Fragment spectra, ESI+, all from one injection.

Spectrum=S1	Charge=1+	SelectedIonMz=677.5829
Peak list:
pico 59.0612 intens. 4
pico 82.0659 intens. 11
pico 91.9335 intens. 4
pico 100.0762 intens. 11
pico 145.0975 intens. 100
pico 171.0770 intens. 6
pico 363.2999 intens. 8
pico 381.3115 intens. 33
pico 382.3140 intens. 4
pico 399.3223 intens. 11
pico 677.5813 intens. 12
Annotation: Best ion formula, uncertain: C41H77N2O5+. This ion alone may not settle the call. Estimated probability 0.84. RT 13.4 min.
Peak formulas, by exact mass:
  59.0612 C2H7N2+
  82.0659 C5H8N+
  100.0762 C5H10NO+
  145.0975 C6H13N2O2+
  171.0770 C7H11N2O3+
  363.2999 C22H39N2O2+
  381.3115 C22H41N2O3+
  399.3223 C22H43N2O4+
  677.5813 precursor

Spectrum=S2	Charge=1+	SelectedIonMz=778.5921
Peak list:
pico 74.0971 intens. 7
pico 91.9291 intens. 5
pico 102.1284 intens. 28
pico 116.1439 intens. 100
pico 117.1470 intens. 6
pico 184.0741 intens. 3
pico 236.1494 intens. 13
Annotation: Low-mass fragments fit 116.1439 C7H18N+, 102.1284 C6H16N+, 74.0971 C4H12N+. No formula scored well. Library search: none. RT 13.4 min.

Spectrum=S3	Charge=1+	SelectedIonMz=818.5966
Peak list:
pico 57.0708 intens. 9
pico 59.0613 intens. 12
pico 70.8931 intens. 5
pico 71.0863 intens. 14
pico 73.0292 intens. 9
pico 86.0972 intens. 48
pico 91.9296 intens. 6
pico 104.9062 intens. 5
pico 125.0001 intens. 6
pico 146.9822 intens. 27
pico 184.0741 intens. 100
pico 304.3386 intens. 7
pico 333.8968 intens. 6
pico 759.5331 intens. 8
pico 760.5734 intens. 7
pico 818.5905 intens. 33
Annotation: A weak lead: PC 36:2;O2, C44H84NO10P, [M+H]+. Estimated probability 0.60. RT 13.4 min.
Peak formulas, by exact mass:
  57.0708 C4H9+
  71.0863 C5H11+
  73.0292 C3H5O2+
  86.0972 C5H12N+
  125.0001 C2H6O4P+
  184.0741 C5H15NO4P+
  818.5905 precursor

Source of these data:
Organism: Homo sapiens
Instrument: Q-Exactive
Preparation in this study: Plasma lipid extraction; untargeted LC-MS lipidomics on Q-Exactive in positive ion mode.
Method: positive mode LC-MS, Q-Exactive
Clinical group: early-stage lung cancer
Material: plasma
Project: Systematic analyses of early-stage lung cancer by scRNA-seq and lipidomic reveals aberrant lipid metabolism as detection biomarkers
